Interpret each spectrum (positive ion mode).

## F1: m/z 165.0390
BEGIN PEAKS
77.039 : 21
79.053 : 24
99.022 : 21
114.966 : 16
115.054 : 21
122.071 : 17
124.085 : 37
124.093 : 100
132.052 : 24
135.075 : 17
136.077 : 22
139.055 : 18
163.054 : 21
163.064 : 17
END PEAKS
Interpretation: Ion formula probably C4H6N4NaO2+. This ion alone may not settle the call. tR 557 s.

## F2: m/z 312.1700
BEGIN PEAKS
79.058 : 8
83.085 : 13 = C6H11+
83.092 : 9
87.044 : 8 = C4H7O2+
89.061 : 29
91.060 : 23
95.093 : 11
103.054 : 13 = C8H7+
105.070 : 63 = C8H9+
105.078 : 15
114.095 : 11
122.067 : 9
133.065 : 100 = C9H9O+
133.076 : 14 = C8H9N2+
133.085 : 19
134.068 : 14
135.088 : 11
140.054 : 12
140.153 : 10
161.060 : 69 = C10H9O2+
162.108 : 12
178.077 : 8
180.105 : 13
186.091 : 8 = C12H12NO+
204.144 : 9
211.154 : 10
216.991 : 9
230.084 : 14
END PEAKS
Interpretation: Ion formula probably C18H22N3O2+. Estimated probability 0.57. tR 241 s.

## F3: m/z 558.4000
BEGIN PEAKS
59.053 : 10
115.075 : 9 = C6H11O2+
117.093 : 100 = C6H13O2+
136.080 : 7
147.085 : 7
159.140 : 7
175.119 : 7
175.135 : 16
176.137 : 9
218.193 : 9
222.896 : 9
229.092 : 17 = C7H17O8+
233.176 : 11 = C12H25O4+
247.068 : 7
282.181 : 6
291.211 : 9 = C22H27+
301.093 : 13 = C13H17O8+
334.077 : 7
343.155 : 10
361.127 : 11
367.289 : 7
374.180 : 9 = C17H28NO8+
383.287 : 7
390.176 : 11
437.269 : 6
459.318 : 15
517.176 : 7
554.033 : 7
END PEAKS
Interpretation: Ion formula probably C30H56NO8+. Estimated probability 0.57. tR 475 s.

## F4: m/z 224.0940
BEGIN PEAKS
77.040 : 7 = C6H5+
79.049 : 9
79.054 : 15 = C6H7+
83.088 : 6
93.037 : 13
96.941 : 17
97.968 : 46
97.978 : 12
100.936 : 11
103.059 : 23
119.086 : 6 = C9H11+
121.027 : 100 = C7H5O2+
123.086 : 12
124.046 : 10
128.032 : 7
129.069 : 8 = C10H9+ loss of CH5NO4
134.039 : 11
135.021 : 10
139.080 : 7
141.938 : 8
141.963 : 9
149.023 : 69 = C8H5O3+ loss of C3H9NO
149.041 : 9
164.101 : 6
164.109 : 6
167.073 : 9
210.112 : 6
210.121 : 9
END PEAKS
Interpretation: Ion formula probably C11H14NO4+. Estimated probability 0.52. tR 256 s.

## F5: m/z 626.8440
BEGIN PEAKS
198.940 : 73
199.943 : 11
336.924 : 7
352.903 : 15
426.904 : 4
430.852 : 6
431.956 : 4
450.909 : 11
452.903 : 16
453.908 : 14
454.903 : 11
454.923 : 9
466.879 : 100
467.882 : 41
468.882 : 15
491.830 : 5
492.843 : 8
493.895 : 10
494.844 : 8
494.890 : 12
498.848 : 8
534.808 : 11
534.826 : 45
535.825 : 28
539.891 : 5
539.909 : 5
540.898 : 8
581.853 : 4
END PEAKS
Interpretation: Likely inorganic or metal-containing ion. Estimated probability 0.80. tR 23 s.

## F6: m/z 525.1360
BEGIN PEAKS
88.040 : 9
121.069 : 6
123.122 : 5
187.066 : 4
189.025 : 6 = C3H9O9+
229.054 : 6 = C6H13O9+
252.155 : 5
326.203 : 5
342.135 : 7
343.069 : 5
353.216 : 5
363.054 : 5
363.093 : 27
363.106 : 100
363.142 : 6
364.104 : 9
374.249 : 10
380.049 : 5
397.241 : 8
412.326 : 6
413.354 : 5
425.278 : 5
481.219 : 5
490.218 : 4
507.146 : 5
507.240 : 5
508.268 : 5
509.421 : 5
END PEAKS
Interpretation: Ion formula probably C25H26NaO11+. Estimated probability 0.56. tR 266 s.

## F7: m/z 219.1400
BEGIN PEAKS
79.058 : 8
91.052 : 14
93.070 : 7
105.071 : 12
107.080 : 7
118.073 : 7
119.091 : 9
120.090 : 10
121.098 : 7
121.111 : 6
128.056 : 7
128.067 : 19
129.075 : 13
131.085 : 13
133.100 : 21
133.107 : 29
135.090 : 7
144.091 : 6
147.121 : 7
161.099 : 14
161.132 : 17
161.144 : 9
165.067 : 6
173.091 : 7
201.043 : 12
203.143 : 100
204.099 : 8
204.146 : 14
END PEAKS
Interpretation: Ion formula probably C14H19O2+. tR 421 s.

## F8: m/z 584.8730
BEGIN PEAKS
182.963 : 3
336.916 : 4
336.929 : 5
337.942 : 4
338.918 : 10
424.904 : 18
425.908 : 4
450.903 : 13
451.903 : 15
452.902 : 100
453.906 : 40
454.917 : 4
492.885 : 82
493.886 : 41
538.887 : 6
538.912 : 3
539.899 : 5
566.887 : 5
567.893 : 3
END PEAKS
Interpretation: Likely inorganic or metal-containing ion. Estimated probability 0.80. tR 22 s.

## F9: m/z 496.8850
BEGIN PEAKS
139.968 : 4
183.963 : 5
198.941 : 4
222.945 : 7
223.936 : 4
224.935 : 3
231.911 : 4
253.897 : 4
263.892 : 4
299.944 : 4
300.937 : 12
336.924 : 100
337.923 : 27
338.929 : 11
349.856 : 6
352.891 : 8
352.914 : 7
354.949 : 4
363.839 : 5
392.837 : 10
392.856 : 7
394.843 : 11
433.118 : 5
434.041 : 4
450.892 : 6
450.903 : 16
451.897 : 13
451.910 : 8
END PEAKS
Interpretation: Likely inorganic or metal-containing ion. Estimated probability 0.65. tR 21 s.

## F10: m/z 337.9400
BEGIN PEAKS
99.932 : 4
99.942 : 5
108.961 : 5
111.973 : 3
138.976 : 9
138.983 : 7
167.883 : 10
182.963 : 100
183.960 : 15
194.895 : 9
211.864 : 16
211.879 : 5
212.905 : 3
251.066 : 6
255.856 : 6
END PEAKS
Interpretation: Likely inorganic or metal-containing ion. Estimated probability 0.65. tR 22 s.

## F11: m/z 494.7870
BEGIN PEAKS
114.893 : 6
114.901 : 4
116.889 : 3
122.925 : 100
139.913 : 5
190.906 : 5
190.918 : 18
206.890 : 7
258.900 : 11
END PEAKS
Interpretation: Likely inorganic or metal-containing ion. Estimated probability 0.80. tR 25 s.

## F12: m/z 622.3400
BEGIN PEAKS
89.058 : 100 = C4H9O2+
89.067 : 41
97.027 : 50 = C5H5O2+
103.038 : 91 = C4H7O3+
103.044 : 63
133.090 : 59
147.067 : 57
177.103 : 38
177.121 : 44
251.148 : 42 = C11H23O6+
269.126 : 46
305.225 : 43 = C23H29+
323.128 : 37 = C20H19O4+
323.191 : 45
338.078 : 50
339.091 : 58 = C12H19O11+
343.061 : 36
366.094 : 47
383.069 : 36
393.025 : 35
415.261 : 52
439.143 : 38 = C17H27O13+
447.121 : 34
516.225 : 47
564.303 : 33 = C26H46NO12+ loss of C3H6O
583.097 : 63
603.137 : 47
622.338 : 62 = C29H52NO13+ (precursor)
END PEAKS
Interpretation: Ion formula probably C29H52NO13+. A better scan would help confirm this. Estimated probability 0.79. tR 271 s.

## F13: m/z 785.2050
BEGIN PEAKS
98.105 : 12
149.025 : 18
149.037 : 12
171.045 : 6 = C11H7O2+
190.077 : 5
203.103 : 6
207.067 : 100 = C11H11O4+
208.074 : 17
250.083 : 7
313.247 : 6
368.179 : 10
382.201 : 6
398.197 : 12
413.125 : 84
414.132 : 9
593.959 : 15
602.623 : 5
619.197 : 40
620.177 : 13
688.705 : 7
709.171 : 9 = C35H33O16+ loss of C6H4
709.379 : 5
721.280 : 9
764.842 : 8
767.210 : 15
768.195 : 20
770.235 : 6
777.870 : 7
END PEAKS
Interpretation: Ion formula probably C41H37O16+. This ion alone may not settle the call. Estimated probability 0.66. tR 550 s.

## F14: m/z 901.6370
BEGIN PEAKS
268.266 : 18 = C17H34NO+
451.320 : 92
452.323 : 14
901.633 : 100 = C44H93N4O10S2+ (precursor)
END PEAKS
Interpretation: Ion formula probably C44H93N4O10S2+. Estimated probability 0.71. tR 485 s.

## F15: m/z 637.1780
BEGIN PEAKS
149.024 : 39 = C8H5O3+
171.045 : 4
189.054 : 6 = C11H9O3+
207.066 : 100 = C11H11O4+
208.067 : 8
247.094 : 4 = C14H15O4+
265.110 : 63
266.105 : 3
355.083 : 18 = C19H15O7+
413.126 : 33
414.133 : 4
471.142 : 3
471.170 : 18
472.160 : 3
472.178 : 5
561.139 : 7
619.182 : 28
620.187 : 6
END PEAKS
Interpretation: Ion formula probably C29H33O16+. Estimated probability 0.55. tR 505 s.

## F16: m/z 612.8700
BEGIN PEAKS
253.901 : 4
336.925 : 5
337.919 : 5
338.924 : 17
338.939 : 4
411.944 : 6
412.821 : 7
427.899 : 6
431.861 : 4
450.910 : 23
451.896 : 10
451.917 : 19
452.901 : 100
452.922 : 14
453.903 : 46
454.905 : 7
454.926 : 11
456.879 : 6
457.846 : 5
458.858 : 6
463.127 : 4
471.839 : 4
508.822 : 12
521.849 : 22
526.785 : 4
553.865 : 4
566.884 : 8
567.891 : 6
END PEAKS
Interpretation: Likely inorganic or metal-containing ion. Estimated probability 0.65. tR 23 s.

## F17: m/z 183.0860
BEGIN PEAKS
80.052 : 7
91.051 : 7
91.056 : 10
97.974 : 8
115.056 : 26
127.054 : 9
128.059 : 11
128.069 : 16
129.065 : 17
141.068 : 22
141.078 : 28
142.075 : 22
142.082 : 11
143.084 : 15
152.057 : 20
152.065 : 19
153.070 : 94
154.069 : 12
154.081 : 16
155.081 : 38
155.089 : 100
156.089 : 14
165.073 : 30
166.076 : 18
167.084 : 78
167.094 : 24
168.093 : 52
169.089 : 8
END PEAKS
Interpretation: Ion formula probably C6H15O6+. Some main peaks are unassigned, so the spectrum may be mixed. tR 373 s.

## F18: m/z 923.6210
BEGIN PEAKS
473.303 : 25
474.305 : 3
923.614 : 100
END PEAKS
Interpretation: Ion formula probably C44H92N4NaO10S2+. This ion alone may not settle the call. Estimated probability 0.68. tR 485 s.

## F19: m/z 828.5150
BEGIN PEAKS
87.045 : 3 = C4H7O2+
89.061 : 17
131.078 : 2
133.088 : 45
134.092 : 2
141.857 : 2
175.094 : 4
177.112 : 27 = C8H17O4+
219.123 : 3 = C10H19O5+
221.135 : 3
221.145 : 3
245.143 : 2
265.164 : 9 = C12H25O6+
309.193 : 6 = C14H29O7+
309.205 : 3 = C18H29O4+
353.222 : 3
397.244 : 3 = C18H37O9+
398.233 : 2
398.249 : 4 = C28H32NO+
441.272 : 3
485.315 : 3
486.293 : 2
529.320 : 3
573.363 : 3
767.474 : 3
811.493 : 65 = C36H75O19+ loss of NH3
812.497 : 33
828.518 : 100 = C36H78NO19+ (precursor)
END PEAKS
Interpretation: Ion formula probably C36H78NO19+. Estimated probability 0.84. tR 309 s.

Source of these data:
Source given for the study: cover crops
Preparation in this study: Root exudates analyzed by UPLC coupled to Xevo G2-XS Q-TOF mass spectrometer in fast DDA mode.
Material: root exudate
Project: CoverCrop RootExudates LCMS/MS DDA
Keywords: cover crops
